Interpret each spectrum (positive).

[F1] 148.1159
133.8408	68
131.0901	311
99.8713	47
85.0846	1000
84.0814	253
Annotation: Losses from the precursor: NH3 to 131.0901. No confident formula. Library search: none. It comes off at 19.0 min.

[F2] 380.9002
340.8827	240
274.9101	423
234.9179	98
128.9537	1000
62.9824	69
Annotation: Reads as inorganic or metal-containing ion. It comes off at 24.5 min.

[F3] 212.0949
212.0952	1000 precursor
168.0690	12 C5H14NO3S+ (C2H4O lost)
123.0111	25 C3H7O3S+ (C4H11NO lost)
90.0920	42 C4H12NO+ (C3H6O3S lost)
88.0763	14 C4H10NO+ (C3H8O3S lost)
72.0815	42 C4H10N+ (C3H8O4S lost)
59.0499	13 C3H7O+ (C4H11NO3S lost)
58.0659	61 C3H8N+ (C4H10O4S lost)
Annotation: Composition C7H18NO4S+; not identified further. It comes off at 19.6 min.
Ranked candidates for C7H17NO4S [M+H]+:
- C[N+](C)(CCO)CCCS(=O)(=O)[O-] (30%)
- none of these (70%)

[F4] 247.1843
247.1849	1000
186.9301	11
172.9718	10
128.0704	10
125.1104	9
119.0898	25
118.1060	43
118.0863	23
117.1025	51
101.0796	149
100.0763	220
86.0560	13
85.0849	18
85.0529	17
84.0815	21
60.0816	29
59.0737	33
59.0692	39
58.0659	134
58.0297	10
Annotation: Ion formula probably C11H24N3O3+. What was isolated is the M+1 isotope of that ion. It comes off at 18.2 min.

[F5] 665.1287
344.0590	1000 C11H15NNaO10+
215.0164	69 C6H8NaO7+
170.0425	136 C5H9NNaO4+
152.0319	55 C5H7NNaO3+
Annotation: Ion formula probably C22H30N2NaO20+. Class: Carboxylic acids and derivatives. It comes off at 17.0 min.

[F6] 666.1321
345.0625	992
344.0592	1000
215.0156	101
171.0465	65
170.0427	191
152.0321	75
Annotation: Ion formula probably C22H30N2NaO20+. What was isolated is the M+1 isotope of that ion. It comes off at 17.0 min.

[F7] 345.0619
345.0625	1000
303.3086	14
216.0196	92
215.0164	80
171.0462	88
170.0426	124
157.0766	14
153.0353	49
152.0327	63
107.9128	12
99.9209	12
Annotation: C11H15NNaO10+; most likely C11H15NO10 as [M+Na]+. No structure assigned. Class: Carboxylic acids and derivatives. What was isolated is the M+1 isotope of that ion. It comes off at 17.0 min.

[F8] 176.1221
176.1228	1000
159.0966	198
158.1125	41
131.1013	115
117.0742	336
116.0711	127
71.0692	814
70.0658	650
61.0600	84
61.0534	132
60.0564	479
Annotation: Losses from the precursor: NH3 to 159.0966, CH3NO to 131.1013. Small ions: 70.0658 C4H8N+. No confident formula. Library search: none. It comes off at 19.9 min.

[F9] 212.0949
212.0951	1000 precursor
168.0689	11 C5H14NO3S+ (C2H4O lost)
126.9618	5
123.0111	32 C3H7O3S+ (C4H11NO lost)
90.0918	35 C4H12NO+ (C3H6O3S lost)
88.0763	11 C4H10NO+ (C3H8O3S lost)
72.0814	50 C4H10N+ (C3H8O4S lost)
70.0658	7 C4H8N+ (C3H10O4S lost)
59.0499	10 C3H7O+ (C4H11NO3S lost)
58.0659	58 C3H8N+ (C4H10O4S lost)
Annotation: Composition C7H18NO4S+; not identified further. It comes off at 20.9 min.
Ranked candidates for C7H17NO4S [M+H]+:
- C[N+](C)(CCO)CCCS(=O)(=O)[O-] (30%)
- none of these (70%)

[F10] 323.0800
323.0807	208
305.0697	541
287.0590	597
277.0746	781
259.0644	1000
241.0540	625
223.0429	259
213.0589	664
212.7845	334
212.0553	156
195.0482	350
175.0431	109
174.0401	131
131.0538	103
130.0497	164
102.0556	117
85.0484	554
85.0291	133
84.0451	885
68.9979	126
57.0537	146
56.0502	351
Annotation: Composition C11H16NO10+; not identified further. What was isolated is the M+1 isotope of that ion. It comes off at 16.9 min.

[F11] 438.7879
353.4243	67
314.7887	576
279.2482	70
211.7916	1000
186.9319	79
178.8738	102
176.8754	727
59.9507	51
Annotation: Reads as inorganic or metal-containing ion. It comes off at 25.3 min.

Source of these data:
Species: Mus musculus
Acquired on: Thermo Q Exactive HF hybrid Orbitrap
Run details: strain: C57BL/6J; method: HILIC; SeQuant ZIC-pHILIC (150 x 2.1mm, 5um); extract: 80% methanol; material: Retina; health: normal control; treatment: vehicle (PBS); time: postnatal day 10
Dataset: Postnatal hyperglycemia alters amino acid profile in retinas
